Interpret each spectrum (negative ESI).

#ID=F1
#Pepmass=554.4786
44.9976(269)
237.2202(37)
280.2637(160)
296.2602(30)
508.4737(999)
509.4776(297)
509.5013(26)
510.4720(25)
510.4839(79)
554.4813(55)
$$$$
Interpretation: Neutral losses: CH2O2 to 508.4737. Formula candidates: C33H64NO5-, score 0.79. If C33H64NO5-: fragments: 508.4737 C32H62NO3-, 280.2637 C18H34NO-, 44.9976 CHO2-. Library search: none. Collision energy 50.

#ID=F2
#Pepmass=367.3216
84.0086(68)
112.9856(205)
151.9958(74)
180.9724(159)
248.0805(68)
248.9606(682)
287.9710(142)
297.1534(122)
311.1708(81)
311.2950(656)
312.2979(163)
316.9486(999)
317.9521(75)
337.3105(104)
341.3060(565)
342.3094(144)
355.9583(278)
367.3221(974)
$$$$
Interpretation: Ion formula probably C23H43O3-. Some main peaks are unassigned, so the spectrum may be mixed.

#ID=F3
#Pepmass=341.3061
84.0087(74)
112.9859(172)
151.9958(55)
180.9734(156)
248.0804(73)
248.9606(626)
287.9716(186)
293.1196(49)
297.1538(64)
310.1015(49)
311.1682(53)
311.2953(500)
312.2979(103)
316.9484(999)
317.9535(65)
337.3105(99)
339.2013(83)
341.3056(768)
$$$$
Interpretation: Ion formula probably C21H41O3-. Some main peaks are unassigned, so the spectrum may be mixed.

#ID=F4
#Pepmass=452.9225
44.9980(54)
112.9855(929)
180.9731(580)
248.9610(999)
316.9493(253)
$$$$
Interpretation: Likely inorganic or metal-containing ion. (p = 0.65). Collision energy 50.

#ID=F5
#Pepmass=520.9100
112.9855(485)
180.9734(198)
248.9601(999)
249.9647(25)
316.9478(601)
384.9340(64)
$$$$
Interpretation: Likely inorganic or metal-containing ion. (p = 0.80). Collision energy 50.

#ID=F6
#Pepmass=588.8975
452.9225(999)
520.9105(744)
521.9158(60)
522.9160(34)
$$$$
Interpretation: Likely inorganic or metal-containing ion. (p = 0.65).
